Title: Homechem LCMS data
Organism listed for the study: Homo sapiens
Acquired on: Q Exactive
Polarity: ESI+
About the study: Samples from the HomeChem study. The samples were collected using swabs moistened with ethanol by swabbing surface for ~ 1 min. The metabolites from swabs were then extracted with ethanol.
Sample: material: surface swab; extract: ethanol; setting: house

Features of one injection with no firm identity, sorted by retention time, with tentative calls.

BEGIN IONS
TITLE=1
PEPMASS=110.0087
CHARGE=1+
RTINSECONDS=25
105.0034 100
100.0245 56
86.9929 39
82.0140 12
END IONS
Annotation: Reads as magnesium adduct ion (MgC3H4NO2+).

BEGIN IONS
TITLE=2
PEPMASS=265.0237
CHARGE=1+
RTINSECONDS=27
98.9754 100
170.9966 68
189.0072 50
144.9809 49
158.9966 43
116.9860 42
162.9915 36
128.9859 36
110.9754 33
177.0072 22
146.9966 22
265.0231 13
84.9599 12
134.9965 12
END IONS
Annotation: Reads as calcium adduct ion (CaC7H13O8+).

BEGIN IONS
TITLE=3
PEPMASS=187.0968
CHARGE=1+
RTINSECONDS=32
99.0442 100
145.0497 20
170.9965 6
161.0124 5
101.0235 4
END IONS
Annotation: Ion C9H15O4+, likely [M+H]+ of C9H14O4; structure open. This scan alone may not settle the call.
Annotated peaks: 99.0442 C5H7O2+ (C4H8O2 lost); 101.0235 C4H5O3+ (C5H10O lost); 145.0497 C6H9O4+ (C3H6 lost)

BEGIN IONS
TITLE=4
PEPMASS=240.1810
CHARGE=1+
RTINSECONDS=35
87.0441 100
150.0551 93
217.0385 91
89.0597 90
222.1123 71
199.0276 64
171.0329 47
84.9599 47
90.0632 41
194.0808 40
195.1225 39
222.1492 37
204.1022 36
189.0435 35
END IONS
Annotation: Composition C10H26NO5+; not identified further. This scan alone may not settle the call.

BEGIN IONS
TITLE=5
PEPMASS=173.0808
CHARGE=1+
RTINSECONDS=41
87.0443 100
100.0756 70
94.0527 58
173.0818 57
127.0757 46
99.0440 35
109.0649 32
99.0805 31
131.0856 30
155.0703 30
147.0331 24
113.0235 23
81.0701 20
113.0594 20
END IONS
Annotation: Possibly a dimer of the ion at 87.0443. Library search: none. Formula: undetermined. Losses from the precursor: H2O to 155.0703, CH2O2 to 127.0757, CH2O2 + H2O to 109.0649, C2H2O3 to 99.0805. Low-mass fragments fit 155.0703 C8H11O3+, 127.0757 C7H11O2+, 113.0235 C5H5O3+, 109.0649 C7H9O+, 100.0756 C5H10NO+, 99.0805 C6H11O+, 99.0440 C5H7O2+, 87.0443 C4H7O2+, 81.0701 C6H9+.

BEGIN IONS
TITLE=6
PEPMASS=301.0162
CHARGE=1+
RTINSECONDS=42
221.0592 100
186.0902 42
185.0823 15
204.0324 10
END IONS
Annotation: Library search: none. Tentative formulas, best first: C10H10ClN4O3S+ (score 0.34, explains 94%). Losses from the precursor: SO3 to 221.0592.

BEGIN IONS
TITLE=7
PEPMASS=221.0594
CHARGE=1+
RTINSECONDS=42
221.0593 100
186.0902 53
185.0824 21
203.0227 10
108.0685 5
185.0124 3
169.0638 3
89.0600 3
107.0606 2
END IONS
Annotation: Ion C10H10ClN4+, likely [M+H]+ of C10H9ClN4; structure open. This scan alone may not settle the call.
Annotated peaks: 107.0606 C6H7N2+; 185.0824 C10H9N4+ (HCl lost); 186.0902 C10H10N4+•; 221.0593 C10H10ClN4+ (precursor)

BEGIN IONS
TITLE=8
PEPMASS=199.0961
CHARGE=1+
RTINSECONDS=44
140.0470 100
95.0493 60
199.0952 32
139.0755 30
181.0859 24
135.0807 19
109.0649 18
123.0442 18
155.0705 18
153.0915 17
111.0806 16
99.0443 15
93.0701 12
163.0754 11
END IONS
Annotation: Composition C10H15O4+; not identified further. This scan alone may not settle the call.
Annotated peaks: 93.0701 C7H9+; 95.0493 C6H7O+; 99.0443 C5H7O2+; 109.0649 C7H9O+ (C3H6O3 lost); 111.0806 C7H11O+ (C3H4O3 lost); 123.0442 C7H7O2+ (C3H8O2 lost); 135.0807 C9H11O+ (CH2O2 + H2O lost); 139.0755 C8H11O2+ (C2H4O2 lost); 140.0470 C7H8O3+•; 153.0915 C9H13O2+ (CH2O2 lost); 155.0705 C8H11O3+ (C2H4O lost); 163.0754 C10H11O2+ (2 H2O lost); 181.0859 C10H13O3+ (H2O lost); 199.0952 C10H15O4+ (precursor)

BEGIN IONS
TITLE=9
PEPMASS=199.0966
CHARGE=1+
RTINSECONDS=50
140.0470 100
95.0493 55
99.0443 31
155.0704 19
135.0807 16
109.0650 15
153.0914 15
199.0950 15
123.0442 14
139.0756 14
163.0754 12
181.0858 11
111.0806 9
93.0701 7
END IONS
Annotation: Ion C10H15O4+, likely [M+H]+ of C10H14O4; structure open. This scan alone may not settle the call.
Annotated peaks: 93.0701 C7H9+; 95.0493 C6H7O+; 99.0443 C5H7O2+; 109.0650 C7H9O+ (C3H6O3 lost); 111.0806 C7H11O+ (C3H4O3 lost); 123.0442 C7H7O2+ (C3H8O2 lost); 135.0807 C9H11O+ (CH2O2 + H2O lost); 139.0756 C8H11O2+ (C2H4O2 lost); 140.0470 C7H8O3+•; 153.0914 C9H13O2+ (CH2O2 lost); 155.0704 C8H11O3+ (C2H4O lost); 163.0754 C10H11O2+ (2 H2O lost); 181.0858 C10H13O3+ (H2O lost); 199.0950 C10H15O4+ (precursor)

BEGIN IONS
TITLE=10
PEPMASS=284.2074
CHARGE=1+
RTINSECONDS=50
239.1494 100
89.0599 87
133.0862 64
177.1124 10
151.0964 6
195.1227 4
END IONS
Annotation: [M+NH4]+ of C12H26O6; best candidate, uncertain: 3,6,9,12,15-Pentaoxaheptadecan-1-ol, CCOCCOCCOCCOCCOCCO. Class: Organooxygen compounds.
Candidates for C12H26O6 [M+NH4]+, with the chance of each: 55% 3,6,9,12,15-Pentaoxaheptadecan-1-ol, CCOCCOCCOCCOCCOCCO; 45% something else
Annotated peaks: 89.0599 C4H9O2+; 133.0862 C6H13O3+; 151.0964 C6H15O4+; 195.1227 C8H19O5+ (C4H11NO lost); 239.1494 C10H23O6+ (C2H7N lost)

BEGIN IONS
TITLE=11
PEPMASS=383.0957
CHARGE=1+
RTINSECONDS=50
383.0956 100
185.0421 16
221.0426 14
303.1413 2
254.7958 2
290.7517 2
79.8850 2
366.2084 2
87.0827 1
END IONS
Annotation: Ion formula probably C15H20NaO10+.
Candidates for C15H20O10 [M+Na]+, with the chance of each: 14% Glucosyringic acid, COc1cc(C(=O)O)cc(OC)c1OC1OC(CO)C(O)C(O)C1O; 8% Benzoic acid + 1O, 2MeO, O-Hex, COc1cc(C(=O)OC2OC(CO)C(O)C(O)C2O)cc(OC)c1O; 7% COc1cc(C(=O)OC2C(O)C(O)C(O)C(O)C2O)cc(OC)c1O; 6% COc1cc(C(=O)OC2OC(CO)C(O)C(O)C2O)cc(O)c1OC; 65% something else
Annotated peaks: 185.0421 C6H10NaO5+; 221.0426 C9H10NaO5+; 383.0956 C15H20NaO10+ (precursor)

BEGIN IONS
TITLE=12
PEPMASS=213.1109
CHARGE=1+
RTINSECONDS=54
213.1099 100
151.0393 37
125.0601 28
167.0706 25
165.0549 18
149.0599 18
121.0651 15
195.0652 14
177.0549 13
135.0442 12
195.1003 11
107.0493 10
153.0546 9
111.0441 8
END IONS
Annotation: Ion formula probably C9H18NaO4+. This spectrum alone may not be enough to confirm it.

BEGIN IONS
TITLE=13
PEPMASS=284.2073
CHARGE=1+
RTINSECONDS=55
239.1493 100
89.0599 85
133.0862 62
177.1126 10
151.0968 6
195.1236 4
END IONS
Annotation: [M+NH4]+ of C12H26O6; best candidate, uncertain: 3,6,9,12,15-Pentaoxaheptadecan-1-ol, CCOCCOCCOCCOCCOCCO.
Candidates for C12H26O6 [M+NH4]+, with the chance of each: 55% 3,6,9,12,15-Pentaoxaheptadecan-1-ol, CCOCCOCCOCCOCCOCCO; 45% something else
Annotated peaks: 89.0599 C4H9O2+; 133.0862 C6H13O3+; 151.0968 C6H15O4+; 195.1236 C8H19O5+ (C4H11NO lost); 239.1493 C10H23O6+ (C2H7N lost)

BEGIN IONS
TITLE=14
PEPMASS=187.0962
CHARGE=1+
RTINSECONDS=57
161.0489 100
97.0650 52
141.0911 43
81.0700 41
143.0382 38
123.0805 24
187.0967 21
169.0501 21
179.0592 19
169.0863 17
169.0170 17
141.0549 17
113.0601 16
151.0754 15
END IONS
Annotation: Ion C9H15O4+, likely [M+H]+ of C9H14O4; structure open.
Annotated peaks: 81.0700 C6H9+; 97.0650 C6H9O+ (C3H6O3 lost); 113.0601 C6H9O2+ (C3H6O2 lost); 123.0805 C8H11O+ (CH2O2 + H2O lost); 141.0549 C7H9O3+ (C2H6O lost); 141.0911 C8H13O2+ (CH2O2 lost); 151.0754 C9H11O2+ (2 H2O lost); 169.0863 C9H13O3+ (H2O lost); 187.0967 C9H15O4+ (precursor)

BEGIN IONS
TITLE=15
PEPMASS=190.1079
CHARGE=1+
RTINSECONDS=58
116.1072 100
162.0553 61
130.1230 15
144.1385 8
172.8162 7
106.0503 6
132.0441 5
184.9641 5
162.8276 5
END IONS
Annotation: Ion formula probably C8H16NO4+. Class: Carboxylic acids and derivatives.
Annotated peaks: 106.0503 C3H8NO3+ (C5H8O lost); 116.1072 C6H14NO+ (C2H2O3 lost)

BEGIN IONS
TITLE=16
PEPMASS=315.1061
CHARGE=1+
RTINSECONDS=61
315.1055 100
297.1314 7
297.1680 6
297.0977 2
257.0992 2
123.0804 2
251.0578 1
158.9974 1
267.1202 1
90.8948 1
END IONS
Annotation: Ion formula probably C12H20NaO8+. This scan alone may not settle the call.

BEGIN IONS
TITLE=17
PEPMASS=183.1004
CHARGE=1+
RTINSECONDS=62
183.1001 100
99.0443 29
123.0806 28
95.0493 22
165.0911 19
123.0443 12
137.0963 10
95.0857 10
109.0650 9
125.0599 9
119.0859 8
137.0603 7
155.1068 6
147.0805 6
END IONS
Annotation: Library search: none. Formula: undetermined. Low-mass fragments fit 155.1068 C9H15O2+, 137.0963 C9H13O+, 137.0603 C8H9O2+, 125.0599 C7H9O2+, 123.0806 C8H11O+, 123.0443 C7H7O2+, 119.0859 C9H11+, 109.0650 C7H9O+, 99.0443 C5H7O2+, 95.0857 C7H11+, 95.0493 C6H7O+.

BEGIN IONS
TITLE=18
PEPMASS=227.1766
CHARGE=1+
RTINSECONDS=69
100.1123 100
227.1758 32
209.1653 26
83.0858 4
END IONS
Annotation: [M+H]+ of C12H22N2O2; best candidate, uncertain: 1,8-diazacyclotetradecane-2,7-dione, O=C1CCCCC(=O)NCCCCCCN1.
Candidates for C12H22N2O2 [M+H]+, with the chance of each: 64% 1,8-diazacyclotetradecane-2,7-dione, O=C1CCCCC(=O)NCCCCCCN1; 36% something else
Annotated peaks: 83.0858 C6H11+; 100.1123 C6H14N+; 209.1653 C12H21N2O+ (H2O lost); 227.1758 C12H23N2O2+ (precursor)

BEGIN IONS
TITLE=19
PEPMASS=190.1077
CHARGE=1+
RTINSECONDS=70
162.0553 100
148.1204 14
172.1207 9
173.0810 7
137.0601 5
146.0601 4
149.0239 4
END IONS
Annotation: Ion formula probably C8H16NO4+. This scan alone may not settle the call. Some main peaks are unassigned, so the spectrum may be mixed.

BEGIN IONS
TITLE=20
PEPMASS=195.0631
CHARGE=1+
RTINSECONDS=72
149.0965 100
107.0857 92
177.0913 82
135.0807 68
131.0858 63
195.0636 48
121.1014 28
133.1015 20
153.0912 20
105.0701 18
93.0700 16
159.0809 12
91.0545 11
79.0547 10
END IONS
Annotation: Ion formula probably C8H12NaO4+.

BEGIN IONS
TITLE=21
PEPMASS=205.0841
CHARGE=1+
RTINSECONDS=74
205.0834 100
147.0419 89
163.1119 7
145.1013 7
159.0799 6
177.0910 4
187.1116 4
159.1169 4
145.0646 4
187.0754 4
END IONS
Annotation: Ion formula probably C10H14NaO3+.
Candidates for C10H14O3 [M+Na]+, with the chance of each: 9% 2,2,6-trimethyl-7,7a-dihydro-3aH-1,3-benzodioxol-4-one, CC1=CC(=O)C2OC(C)(C)OC2C1; 7% 2,2-dimethyl-4,4a,8,8a-tetrahydro-1,3-benzodioxin-5-one, CC1(C)OCC2C(=O)C=CCC2O1; 6% 5-[(4S)-2,2-dimethyl-1,3-dioxolan-4-yl]penta-2,4-dienal, CC1(C)OCC(C=CC=CC=O)O1; 4% 2,2,3a-trimethyl-4,7a-dihydro-1,3-benzodioxol-5-one, CC1(C)OC2C=CC(=O)CC2(C)O1; 3% 2,2,7a-trimethyl-3a,4-dihydro-1,3-benzodioxol-5-one, CC1(C)OC2CC(=O)C=CC2(C)O1; 71% something else
Annotated peaks: 145.0646 C10H9O+ (H5NaO2 lost); 147.0419 C7H8NaO2+ (C3H6O lost); 205.0834 C10H14NaO3+ (precursor)

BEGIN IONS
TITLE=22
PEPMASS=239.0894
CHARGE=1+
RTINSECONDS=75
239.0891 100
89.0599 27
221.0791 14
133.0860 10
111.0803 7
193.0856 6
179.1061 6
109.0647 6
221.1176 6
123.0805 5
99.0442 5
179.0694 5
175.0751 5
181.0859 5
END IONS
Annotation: Ion C10H16NaO5+, likely [M+Na]+ of C10H16O5; structure open.
Annotated peaks: 89.0599 C4H9O2+; 99.0442 C5H7O2+; 109.0647 C7H9O+; 111.0803 C7H11O+; 123.0805 C8H11O+; 133.0860 C6H13O3+; 181.0859 C10H13O3+ (H3NaO2 lost); 221.0791 C10H14NaO4+ (H2O lost); 239.0891 C10H16NaO5+ (precursor)

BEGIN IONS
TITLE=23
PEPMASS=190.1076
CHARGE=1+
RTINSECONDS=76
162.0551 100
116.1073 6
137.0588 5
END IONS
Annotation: Ion formula probably C8H16NO4+. Some main peaks are unassigned, so the spectrum may be mixed.

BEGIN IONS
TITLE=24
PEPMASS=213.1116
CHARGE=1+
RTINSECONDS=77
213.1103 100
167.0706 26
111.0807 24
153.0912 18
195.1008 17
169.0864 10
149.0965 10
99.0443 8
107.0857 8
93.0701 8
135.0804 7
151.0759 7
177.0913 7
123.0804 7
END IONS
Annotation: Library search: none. Formula: undetermined. Losses from the precursor: H2O to 195.1008, C2H6O to 167.0706, C2H4O2 to 153.0912, CH2O2 + H2O to 149.0965. Low-mass fragments fit 169.0864 C9H13O3+, 151.0759 C9H11O2+, 149.0965 C10H13O+, 135.0804 C9H11O+, 123.0804 C8H11O+, 111.0807 C7H11O+, 107.0857 C8H11+, 99.0443 C5H7O2+, 93.0701 C7H9+.

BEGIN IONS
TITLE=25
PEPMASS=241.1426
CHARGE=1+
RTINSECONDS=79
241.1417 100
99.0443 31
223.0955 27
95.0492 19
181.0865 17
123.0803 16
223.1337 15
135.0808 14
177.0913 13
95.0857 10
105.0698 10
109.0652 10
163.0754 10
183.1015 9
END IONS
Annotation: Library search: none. Formula: undetermined. Low-mass fragments fit 135.0808 C9H11O+, 109.0652 C7H9O+, 105.0698 C8H9+, 99.0443 C5H7O2+, 95.0857 C7H11+, 95.0492 C6H7O+.

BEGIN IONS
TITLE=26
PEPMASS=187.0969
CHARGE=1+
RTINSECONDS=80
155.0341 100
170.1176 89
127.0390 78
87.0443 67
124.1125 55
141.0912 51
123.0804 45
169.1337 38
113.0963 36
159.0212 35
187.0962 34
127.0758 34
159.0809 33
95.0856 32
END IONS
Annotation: Ion C9H15O4+, likely [M+H]+ of C9H14O4; structure open.
Annotated peaks: 87.0443 C4H7O2+; 95.0856 C7H11+ (C2H4O4 lost); 113.0963 C7H13O+ (C2H2O3 lost); 123.0804 C8H11O+ (CH2O2 + H2O lost); 127.0390 C6H7O3+ (C3H8O lost); 127.0758 C7H11O2+ (C2H4O2 lost); 141.0912 C8H13O2+ (CH2O2 lost); 187.0962 C9H15O4+ (precursor)

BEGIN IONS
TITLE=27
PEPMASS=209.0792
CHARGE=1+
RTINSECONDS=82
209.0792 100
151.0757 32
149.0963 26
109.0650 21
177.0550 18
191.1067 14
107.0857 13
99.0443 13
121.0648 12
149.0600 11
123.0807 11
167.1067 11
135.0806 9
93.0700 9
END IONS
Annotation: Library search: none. Formula: undetermined. Low-mass fragments fit 149.0963 C10H13O+, 135.0806 C9H11O+, 123.0807 C8H11O+, 121.0648 C8H9O+, 109.0650 C7H9O+, 107.0857 C8H11+, 99.0443 C5H7O2+, 93.0700 C7H9+.

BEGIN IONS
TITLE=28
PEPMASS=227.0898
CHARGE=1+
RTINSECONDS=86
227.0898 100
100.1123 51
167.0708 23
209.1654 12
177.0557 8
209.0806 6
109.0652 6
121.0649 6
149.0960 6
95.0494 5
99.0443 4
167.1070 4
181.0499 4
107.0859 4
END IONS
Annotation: Ion formula probably C9H16NaO5+. Another ion of the same compound would help confirm this.

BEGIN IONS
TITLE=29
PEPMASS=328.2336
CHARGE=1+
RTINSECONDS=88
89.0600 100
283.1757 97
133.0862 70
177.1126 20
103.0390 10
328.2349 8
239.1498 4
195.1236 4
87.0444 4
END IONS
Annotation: [M+NH4]+ of C14H30O7; best candidate, uncertain: CCOCCOCCOCCOCCOCCOCCO. Class: Organooxygen compounds.
Candidates for C14H30O7 [M+NH4]+, with the chance of each: 63% CCOCCOCCOCCOCCOCCOCCO; 37% something else
Annotated peaks: 87.0444 C4H7O2+; 89.0600 C4H9O2+; 103.0390 C4H7O3+; 133.0862 C6H13O3+; 177.1126 C8H17O4+; 195.1236 C8H19O5+; 239.1498 C10H23O6+ (C4H11NO lost); 283.1757 C12H27O7+ (C2H7N lost); 328.2349 C14H34NO7+ (precursor)
